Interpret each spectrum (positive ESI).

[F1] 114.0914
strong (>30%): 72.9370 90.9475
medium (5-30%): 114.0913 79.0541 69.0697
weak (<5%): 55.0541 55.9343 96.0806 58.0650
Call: Best ion formula, uncertain: C6H12NO+. Much of the strong signal is not assigned to this ion. Observed at 1.9 min.

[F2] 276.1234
strong (>30%): 205.0495 [C11H9O4+ loss of C4H9N] 190.0259 [C10H6O4+•] 98.0599 [C5H8NO+]
medium (5-30%): 208.8830 180.8880 175.0389 [C10H7O3+] 70.0649 [C4H8N+] 162.0311 147.0440 [C9H7O2+] 226.8943
Call: [M+H]+ of C15H17NO4; a weak lead is COc1cc2c(cc1C=CC(=O)N1CCCC1)OCO2 or something close to it. Observed at 2.1 min.
Ranked candidates for C15H17NO4 [M+H]+: COc1cc2c(cc1C=CC(=O)N1CCCC1)OCO2 23% | COc1cc(C=CC(=O)N2CCCC2)cc2c1OCO2 5% | not listed 72%

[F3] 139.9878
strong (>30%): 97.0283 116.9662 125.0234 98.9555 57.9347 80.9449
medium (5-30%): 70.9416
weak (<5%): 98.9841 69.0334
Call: Likely inorganic or metal-containing ion. Observed at 1.5 min.

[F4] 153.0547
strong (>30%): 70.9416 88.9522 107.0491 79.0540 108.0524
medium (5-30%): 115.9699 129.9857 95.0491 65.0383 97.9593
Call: Ion C8H9O3+, likely [M+H]+ of C8H8O3; structure open. Much of the strong signal is not assigned to this ion. Observed at 2.4 min.

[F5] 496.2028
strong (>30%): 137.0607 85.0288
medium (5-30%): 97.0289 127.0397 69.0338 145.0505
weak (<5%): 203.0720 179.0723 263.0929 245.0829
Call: Ion C20H34NO13+, likely [M+NH4]+ of C20H30O13; structure open. Observed at 2.2 min.

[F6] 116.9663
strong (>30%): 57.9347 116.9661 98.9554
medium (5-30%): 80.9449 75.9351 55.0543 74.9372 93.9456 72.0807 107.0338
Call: Likely inorganic or metal-containing ion. Observed at 2.3 min.

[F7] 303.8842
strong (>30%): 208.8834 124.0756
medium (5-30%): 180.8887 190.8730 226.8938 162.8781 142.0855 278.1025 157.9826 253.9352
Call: Likely metal adduct ion. Observed at 1.5 min.

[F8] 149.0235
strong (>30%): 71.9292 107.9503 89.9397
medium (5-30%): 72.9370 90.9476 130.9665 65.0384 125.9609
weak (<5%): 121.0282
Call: Likely inorganic or metal-containing ion. Observed at 2.1 min.

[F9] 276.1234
strong (>30%): 205.0495 [C11H9O4+ loss of C4H9N] 190.0260 [C10H6O4+•] 98.0597 [C5H8NO+]
medium (5-30%): 175.0390 [C10H7O3+] 208.8834 180.8879 70.0648 [C4H8N+] 162.0304 147.0438 [C9H7O2+]
weak (<5%): 119.0490 [C8H7O+]
Call: [M+H]+ of C15H17NO4; a weak lead is COc1cc2c(cc1C=CC(=O)N1CCCC1)OCO2 or something close to it. Observed at 2.5 min.
Ranked candidates for C15H17NO4 [M+H]+: COc1cc2c(cc1C=CC(=O)N1CCCC1)OCO2 23% | COc1cc(C=CC(=O)N2CCCC2)cc2c1OCO2 5% | not listed 72%

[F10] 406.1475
strong (>30%): 406.1486 [C18H25NNaO8+ precursor] 226.0843 [C12H13NNaO2+] 226.1081 [C11H16NO4+]
medium (5-30%): 72.0807 [C4H10N+] 198.1121 [C10H16NO3+] 244.1184 [C11H18NO5+] 244.0934 [C12H15NNaO3+] 127.0384 [C6H7O3+] 137.0601 [C8H9O2+] 85.0288 [C4H5O2+]
Call: Best ion formula, uncertain: C18H25NNaO8+. This ion alone may not settle the call. Observed at 2.4 min.

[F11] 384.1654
strong (>30%): 192.1018 [C11H14NO2+] 178.1226 [C11H16NO+] 194.1174 [C11H16NO2+] 222.1126 [C12H16NO3+]
medium (5-30%): 204.1018 [C12H14NO2+] 85.0282 [C4H5O2+] 206.1175 [C12H16NO2+] 176.1070 [C11H14NO+] 84.0806 [C5H10N+] 150.1277 [C10H16N+]
Call: Best ion formula, uncertain: C18H26NO8+. Observed at 2.4 min.

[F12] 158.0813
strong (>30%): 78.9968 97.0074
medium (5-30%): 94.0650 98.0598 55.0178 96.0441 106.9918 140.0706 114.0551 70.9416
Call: Best ion formula, uncertain: C7H12NO3+. Much of the strong signal is not assigned to this ion. Observed at 1.5 min.

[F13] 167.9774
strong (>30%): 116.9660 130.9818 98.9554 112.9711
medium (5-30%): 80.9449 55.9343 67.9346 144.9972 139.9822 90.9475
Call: Likely inorganic or metal-containing ion. Observed at 1.7 min.

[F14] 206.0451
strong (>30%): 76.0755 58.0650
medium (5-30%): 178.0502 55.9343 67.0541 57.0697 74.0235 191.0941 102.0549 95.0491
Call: Best ion formula, uncertain: C10H8NO4+. Much of the strong signal is not assigned to this ion. Observed at 2.2 min.

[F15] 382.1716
strong (>30%): 90.0548 [C3H8NO2+] 220.1184 [C9H18NO5+] 202.1076 [C9H16NO4+] 184.0969 [C9H14NO3+]
medium (5-30%): 72.0443 [C3H6NO+] 116.0340 [C4H6NO3+] 124.0757 [C7H10NO+] 98.0234 [C4H4NO2+] 85.0648 [C5H9O+] 85.0281 [C4H5O2+]
Call: [M+H]+ of C15H27NO10; a weak lead is CC(C)(COC1OC(CO)C(O)C(O)C1O)C(O)C(=O)NCCC(=O)O or something close to it. Class: Fatty Acyls. Observed at 2.3 min.
Ranked candidates for C15H27NO10 [M+H]+: CC(C)(COC1OC(CO)C(O)C(O)C1O)C(O)C(=O)NCCC(=O)O 23% | not listed 77%

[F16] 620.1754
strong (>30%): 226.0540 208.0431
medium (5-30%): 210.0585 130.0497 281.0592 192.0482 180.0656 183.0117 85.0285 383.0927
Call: Low-mass fragments fit 130.0497 C5H8NO3+, 85.0285 C4H5O2+. Formula: undetermined. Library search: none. Observed at 2.4 min.

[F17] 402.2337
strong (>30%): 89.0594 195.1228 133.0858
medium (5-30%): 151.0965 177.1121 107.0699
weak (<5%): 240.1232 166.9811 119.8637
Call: Candidate ion formulas, none certain: C16H36NO10+ (81% of fragment height). If right, neutral C16H32O10, [M+NH4]+. If C16H36NO10+: assigned ions: 195.1228 C8H19O5+, 177.1121 C8H17O4+, 151.0965 C6H15O4+, 133.0858 C6H13O3+, 107.0699 C4H11O3+, 89.0594 C4H9O2+. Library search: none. Observed at 2.1 min.

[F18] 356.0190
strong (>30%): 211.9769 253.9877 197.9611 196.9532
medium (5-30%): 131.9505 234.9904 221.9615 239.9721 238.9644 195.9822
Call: Likely inorganic or metal-containing ion. Observed at 1.5 min.

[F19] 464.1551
strong (>30%): 302.1030 [C16H16NO5+] 284.0926 272.0926 85.0282 [C4H5O2+]
medium (5-30%): 97.0282 [C5H5O2+] 266.0824 69.0333 [C4H5O+] 256.0969 [C15H14NO3+] 127.0391 [C6H7O3+] 81.0331 [C5H5O+]
Call: Ion C22H26NO10+, likely [M+H]+ of C22H25NO10; structure open. Observed at 2.5 min.

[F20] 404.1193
strong (>30%): 135.0440 [C8H7O2+] 137.0597 [C8H9O2+]
medium (5-30%): 123.0439 [C7H7O2+] 109.0281 [C6H5O2+] 107.0490 [C7H7O+] 91.0539 [C7H7+] 153.0543 [C8H9O3+] 119.0489 [C8H7O+] 85.0282 [C4H5O2+] 95.0490 [C6H7O+]
Call: Composition C16H22NO11+; not identified further. This scan alone may not settle the call. Observed at 2.2 min.

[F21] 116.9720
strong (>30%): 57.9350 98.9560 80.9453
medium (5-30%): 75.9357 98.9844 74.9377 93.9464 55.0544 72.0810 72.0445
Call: Likely inorganic or metal-containing ion. Observed at 1.6 min.

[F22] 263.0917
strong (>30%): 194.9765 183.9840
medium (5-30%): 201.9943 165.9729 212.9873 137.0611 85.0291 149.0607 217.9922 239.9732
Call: Composition C14H15O5+; not identified further. This scan alone may not settle the call. Much of the strong signal is not assigned to this ion. Observed at 2.4 min.

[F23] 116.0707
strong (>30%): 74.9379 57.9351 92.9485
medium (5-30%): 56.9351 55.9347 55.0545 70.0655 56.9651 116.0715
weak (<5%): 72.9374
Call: Composition C5H10NO2+; not identified further. Much of the strong signal is not assigned to this ion. Observed at 2.3 min.

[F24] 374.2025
strong (>30%): 89.0595 [C4H9O2+] 195.1227 [C8H19O5+] 133.0859 [C6H13O3+]
medium (5-30%): 147.0444 [C9H7O2+] 151.0965 [C6H15O4+] 177.1123 [C8H17O4+] 85.0284 [C4H5O2+] 107.0704 [C4H11O3+] 225.0571 78.0630
Call: [M+NH4]+ of C14H28O10; a weak lead is OCCOCCOCCOCCOC1OC(CO)C(O)C(O)C1O or something close to it. Observed at 2.1 min.
Ranked candidates for C14H28O10 [M+NH4]+: OCCOCCOCCOCCOC1OC(CO)C(O)C(O)C1O 67% | not listed 33%

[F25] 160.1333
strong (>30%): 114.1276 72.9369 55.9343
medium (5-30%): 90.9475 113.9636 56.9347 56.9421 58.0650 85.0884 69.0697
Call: Composition C8H18NO2+; not identified further. Much of the strong signal is not assigned to this ion. Observed at 1.5 min.

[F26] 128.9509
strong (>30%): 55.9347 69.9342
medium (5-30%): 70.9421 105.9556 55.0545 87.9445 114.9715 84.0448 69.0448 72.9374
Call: Likely inorganic or metal-containing ion. Observed at 2.3 min.

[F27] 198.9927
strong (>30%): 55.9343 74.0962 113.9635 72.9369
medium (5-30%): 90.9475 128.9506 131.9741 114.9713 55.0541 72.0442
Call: Probably not a sample metabolite as such: iron adduct ion, FeC6H9NO3+. Observed at 2.0 min.

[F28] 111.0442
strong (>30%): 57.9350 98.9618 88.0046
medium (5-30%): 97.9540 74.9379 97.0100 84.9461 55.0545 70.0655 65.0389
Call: Low-mass fragments fit 65.0389 C5H5+, 55.0545 C4H7+. Formula: undetermined. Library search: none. Observed at 2.2 min.

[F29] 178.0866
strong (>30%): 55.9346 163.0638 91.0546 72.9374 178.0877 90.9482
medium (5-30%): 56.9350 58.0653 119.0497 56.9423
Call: Best ion formula, uncertain: C10H12NO2+. This ion alone may not settle the call. Much of the strong signal is not assigned to this ion. Observed at 1.8 min.

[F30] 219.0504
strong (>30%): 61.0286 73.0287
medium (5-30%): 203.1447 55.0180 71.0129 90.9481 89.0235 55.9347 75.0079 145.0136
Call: Candidate ion formulas, none certain: C8H11O7+ (57% of fragment height). If right, neutral C8H10O7, [M+H]+. If C8H11O7+: assigned ions: 145.0136 C5H5O5+, 89.0235 C3H5O3+, 75.0079 C2H3O3+, 73.0287 C3H5O2+, 71.0129 C3H3O2+, 61.0286 C2H5O2+, 55.0180 C3H3O+. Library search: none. Observed at 1.9 min.

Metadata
Organism or sample type: Piper
Acquired on: Orbitrap ID-X
Study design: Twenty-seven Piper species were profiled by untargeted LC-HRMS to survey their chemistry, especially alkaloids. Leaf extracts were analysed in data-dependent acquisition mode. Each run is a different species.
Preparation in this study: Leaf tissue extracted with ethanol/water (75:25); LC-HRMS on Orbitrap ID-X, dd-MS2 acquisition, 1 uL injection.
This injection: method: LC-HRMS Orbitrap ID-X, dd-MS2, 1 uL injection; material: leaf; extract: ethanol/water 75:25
Dataset: Piper Plants LC-HRMS Screening
Accession: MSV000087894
